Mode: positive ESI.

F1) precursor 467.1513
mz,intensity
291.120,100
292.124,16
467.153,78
Tentative composition C20H28NaO11+. Confidence 0.63. Observed at 11.8 min.
Peak formulas, by exact mass: 467.153 C20H28NaO11+ precursor | 291.120 C14H20NaO5+

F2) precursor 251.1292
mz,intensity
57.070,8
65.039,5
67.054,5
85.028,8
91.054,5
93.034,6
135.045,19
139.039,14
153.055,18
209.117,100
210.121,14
Ion C14H19O4+, likely [M+H]+ of C14H18O4; structure open. Confidence 0.77. Observed at 11.8 min.
Peak formulas, by exact mass: 209.117 C12H17O3+ | 153.055 C8H9O3+ | 139.039 C7H7O3+ | 135.045 C8H7O2+ | 93.034 C6H5O+ | 91.054 C7H7+ | 85.028 C4H5O2+ | 67.054 C5H7+ | 65.039 C5H5+ | 57.070 C4H9+

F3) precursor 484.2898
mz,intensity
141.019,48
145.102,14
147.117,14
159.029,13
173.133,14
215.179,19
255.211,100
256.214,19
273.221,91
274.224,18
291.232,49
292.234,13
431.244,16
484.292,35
[M+NH4]+ of C25H38O8; probably Androsterone glucuronide, CC12CCC3C(CCC4CC(OC5OC(C(=O)O)C(O)C(O)C5O)CCC43C)C1CCC2=O or a near isomer. Class: Steroids and steroid derivatives. Confidence 0.75. Observed at 11.9 min.
Peak formulas, by exact mass: 484.292 C25H42NO8+ precursor | 431.244 C25H35O6+ | 291.232 C19H31O2+ | 273.221 C19H29O+ | 255.211 C19H27+ | 215.179 C16H23+ | 173.133 C13H17+ | 159.029 C6H7O5+ | 147.117 C11H15+ | 145.102 C11H13+ | 141.019 C6H5O4+
Possible structures for C25H38O8 [M+NH4]+ (probability): Androsterone glucuronide, CC12CCC3C(CCC4CC(OC5OC(C(=O)O)C(O)C(O)C5O)CCC43C)C1CCC2=O, p=0.75 | 5alpha-dihydrotestosterone 17-O-(beta-glucuronate), CC12CCC(=O)CC1CCC1C2CCC2(C)C(OC3OC(C(=O)O)C(O)C(O)C3O)CCC12, p=0.05 | none of these, p=0.20

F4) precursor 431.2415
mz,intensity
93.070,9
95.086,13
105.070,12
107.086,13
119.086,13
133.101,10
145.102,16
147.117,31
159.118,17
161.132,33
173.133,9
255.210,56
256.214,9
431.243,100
[M+H-2H2O]+ of C25H38O8; probably Androsterone glucuronide, CC12CCC3C(CCC4CC(OC5OC(C(=O)O)C(O)C(O)C5O)CCC43C)C1CCC2=O or a near isomer. Class: Steroids and steroid derivatives. Confidence 0.81. Observed at 11.9 min.
Peak formulas, by exact mass: 431.243 C25H35O6+ precursor | 255.210 C19H27+ | 173.133 C13H17+ | 161.132 C12H17+ | 159.118 C12H15+ | 147.117 C11H15+ | 145.102 C11H13+ | 133.101 C10H13+ | 119.086 C9H11+ | 107.086 C8H11+ | 105.070 C8H9+ | 95.086 C7H11+ | 93.070 C7H9+
Possible structures for C25H38O8 [M+H-2H2O]+ (probability): Androsterone glucuronide, CC12CCC3C(CCC4CC(OC5OC(C(=O)O)C(O)C(O)C5O)CCC43C)C1CCC2=O, p=0.81 | 5alpha-dihydrotestosterone 17-O-(beta-glucuronate), CC12CCC(=O)CC1CCC1C2CCC2(C)C(OC3OC(C(=O)O)C(O)C(O)C3O)CCC12, p=0.06 | none of these, p=0.13

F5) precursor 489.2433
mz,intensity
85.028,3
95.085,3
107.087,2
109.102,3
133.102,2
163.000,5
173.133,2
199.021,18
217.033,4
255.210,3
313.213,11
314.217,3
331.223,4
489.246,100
[M+Na]+ of C25H38O8; probably Androsterone glucuronide, CC12CCC3C(CCC4CC(OC5OC(C(=O)O)C(O)C(O)C5O)CCC43C)C1CCC2=O or a near isomer. Class: Steroids and steroid derivatives. Confidence 0.86. Observed at 11.9 min.
Peak formulas, by exact mass: 489.246 C25H38NaO8+ precursor | 331.223 C19H32NaO3+ | 313.213 C19H30NaO2+ | 199.021 C6H8NaO6+ | 173.133 C13H17+ | 163.000 C6H4NaO4+ | 133.102 C10H13+ | 109.102 C8H13+ | 107.087 C8H11+ | 95.085 C7H11+ | 85.028 C4H5O2+
Possible structures for C25H38O8 [M+Na]+ (probability): Androsterone glucuronide, CC12CCC3C(CCC4CC(OC5OC(C(=O)O)C(O)C(O)C5O)CCC43C)C1CCC2=O, p=0.86 | 5alpha-dihydrotestosterone 17-O-(beta-glucuronate), CC12CCC(=O)CC1CCC1C2CCC2(C)C(OC3OC(C(=O)O)C(O)C(O)C3O)CCC12, p=0.05 | none of these, p=0.09

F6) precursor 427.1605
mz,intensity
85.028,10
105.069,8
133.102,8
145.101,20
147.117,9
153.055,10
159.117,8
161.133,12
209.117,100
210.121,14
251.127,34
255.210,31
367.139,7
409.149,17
Tentative composition C20H27O10+. Another ion of the same compound would help confirm this. Confidence 0.55. Observed at 11.9 min.
Peak formulas, by exact mass: 409.149 C20H25O9+ | 367.139 C18H23O8+ | 251.127 C14H19O4+ | 209.117 C12H17O3+ | 161.133 C12H17+ | 159.117 C12H15+ | 153.055 C8H9O3+ | 147.117 C11H15+ | 145.101 C11H13+ | 133.102 C10H13+ | 105.069 C8H9+ | 85.028 C4H5O2+

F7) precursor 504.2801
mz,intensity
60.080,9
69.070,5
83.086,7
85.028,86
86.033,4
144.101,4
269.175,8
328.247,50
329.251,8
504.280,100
Losses from the precursor: C6H8O6 to 328.247. Small ions: 83.086 C6H11+, 69.070 C5H9+, 60.080 C3H10N+. Tentative formulas, best first: C28H42NO5S+, score 0.23; C24H42NO10+, score 0.16. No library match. Observed at 12.1 min.

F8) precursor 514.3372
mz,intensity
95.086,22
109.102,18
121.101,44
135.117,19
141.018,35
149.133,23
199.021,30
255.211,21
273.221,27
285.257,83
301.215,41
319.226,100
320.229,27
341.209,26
Ion C27H48NO8+, likely [M+NH4]+ of C27H44O8; structure open. A better scan would help confirm this. Confidence 0.79. Observed at 12.2 min.
Peak formulas, by exact mass: 319.226 C20H31O3+ | 285.257 C21H33+ | 273.221 C19H29O+ | 255.211 C19H27+ | 149.133 C11H17+ | 141.018 C6H5O4+ | 135.117 C10H15+ | 121.101 C9H13+ | 109.102 C8H13+ | 95.086 C7H11+
Possible structures for C27H44O8 [M+NH4]+ (probability): Pregnanediol glucuronide, CC(O)C1CCC2C3CCC4CC(OC5OC(C(=O)O)C(O)C(O)C5O)CCC4(C)C3CCC12C, p=0.41 | CC(O)C1CCC2C3CCC4CC(OC5C(O)OC(C(=O)O)C(O)C5O)CCC4(C)C3CCC12C, p=0.03 | none of these, p=0.56

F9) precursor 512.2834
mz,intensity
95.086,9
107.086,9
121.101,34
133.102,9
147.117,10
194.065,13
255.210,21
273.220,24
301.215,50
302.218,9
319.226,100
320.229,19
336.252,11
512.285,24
Ion C26H42NO9+, likely [M+NH4]+ of C26H38O9; structure open. Confidence 0.88. Observed at 12.3 min.
Peak formulas, by exact mass: 512.285 C26H42NO9+ precursor | 336.252 C20H34NO3+ | 319.226 C20H31O3+ | 301.215 C20H29O2+ | 273.220 C19H29O+ | 255.210 C19H27+ | 194.065 C6H12NO6+ | 147.117 C11H15+ | 133.102 C10H13+ | 121.101 C9H13+ | 107.086 C8H11+ | 95.086 C7H11+

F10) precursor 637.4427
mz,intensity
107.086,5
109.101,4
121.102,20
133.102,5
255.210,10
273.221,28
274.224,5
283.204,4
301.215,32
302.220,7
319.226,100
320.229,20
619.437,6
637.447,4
Tentative composition C40H61O6+. A better scan would help confirm this. Confidence 0.60. Observed at 12.3 min.
Peak formulas, by exact mass: 637.447 C40H61O6+ precursor | 619.437 C40H59O5+ | 319.226 C20H31O3+ | 301.215 C20H29O2+ | 283.204 C20H27O+ | 273.221 C19H29O+ | 255.210 C19H27+ | 133.102 C10H13+ | 121.102 C9H13+ | 109.101 C8H13+ | 107.086 C8H11+

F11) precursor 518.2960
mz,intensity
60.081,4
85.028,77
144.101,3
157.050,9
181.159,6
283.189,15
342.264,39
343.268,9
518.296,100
Losses from the precursor: C6H8O6 to 342.264. Tentative formulas, best first: C29H44NO5S+, score 0.24. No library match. Observed at 12.7 min.

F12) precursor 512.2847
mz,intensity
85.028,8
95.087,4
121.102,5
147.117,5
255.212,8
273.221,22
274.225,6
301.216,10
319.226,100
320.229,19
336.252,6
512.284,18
Ion C26H42NO9+, likely [M+NH4]+ of C26H38O9; structure open. Confidence 0.85. Observed at 12.8 min.
Peak formulas, by exact mass: 512.284 C26H42NO9+ precursor | 336.252 C20H34NO3+ | 319.226 C20H31O3+ | 301.216 C20H29O2+ | 273.221 C19H29O+ | 255.212 C19H27+ | 147.117 C11H15+ | 121.102 C9H13+ | 95.087 C7H11+ | 85.028 C4H5O2+

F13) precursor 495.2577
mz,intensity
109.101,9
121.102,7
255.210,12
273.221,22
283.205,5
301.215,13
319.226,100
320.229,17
Tentative composition C26H39O9+. Confidence 0.62. Observed at 12.8 min.
Peak formulas, by exact mass: 319.226 C20H31O3+ | 301.215 C20H29O2+ | 283.205 C20H27O+ | 273.221 C19H29O+ | 255.210 C19H27+ | 121.102 C9H13+ | 109.101 C8H13+
Possible structures for C26H38O9 [M+H]+ (probability): CC12CCC3C(CCC4C(C)(C(=O)OC5OC(C(=O)O)C(O)C(O)C5O)CCCC34C)(CC1=O)C2 (in silico), p=0.11 | none of these, p=0.89

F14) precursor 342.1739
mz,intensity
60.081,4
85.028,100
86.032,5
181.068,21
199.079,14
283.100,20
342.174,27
Losses from the precursor: C3H9N to 283.100. Tentative formulas, best first: C17H28NO4S+, score 0.39. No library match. Observed at 13.0 min.

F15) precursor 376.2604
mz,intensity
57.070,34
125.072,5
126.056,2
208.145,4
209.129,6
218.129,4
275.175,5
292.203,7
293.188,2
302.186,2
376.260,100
[M+H]+ of C21H33N3O3, probably CC(C)(C)C(=O)Nc1cc(NC(=O)C(C)(C)C)cc(NC(=O)C(C)(C)C)c1. Class: Benzene and substituted derivatives. Confidence 0.74. Observed at 13.1 min.
Peak formulas, by exact mass: 376.260 C21H34N3O3+ precursor | 302.186 C17H24N3O2+ | 292.203 C16H26N3O2+ from *Nc1cc(NC(=O)C(C)(C)C)cc(NC(=O)C(C)(C)C)c1 | 275.175 C16H23N2O2+ from *c1cc(NC(=O)C(C)(C)C)cc(NC(=O)C(C)(C)C)c1 | 218.129 C12H16N3O+ | 209.129 C11H17N2O2+ | 208.145 C11H18N3O+ | 126.056 C6H8NO2+ | 125.072 C6H9N2O+ | 57.070 C4H9+ from *C(C)(C)C
Possible structures for C21H33N3O3 [M+H]+ (probability): CC(C)(C)C(=O)Nc1cc(NC(=O)C(C)(C)C)cc(NC(=O)C(C)(C)C)c1, p=0.74 | none of these, p=0.26

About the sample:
Sample origin: Homo sapiens
Instrument: impact II
Dose: High concentration
Material: urine
Method: reversed-phase, positive mode
Data set: MetaboLights MTBLS1572 - GNPS Comparison of Full-Scan, Data-Dependent, and Data-Independent Acquisition Modes in Liquid Chromatography-Mass Spectrometry Based Untargeted Metabolomics.
Keywords: GNPS Metabolomics MetaboLights
MassIVE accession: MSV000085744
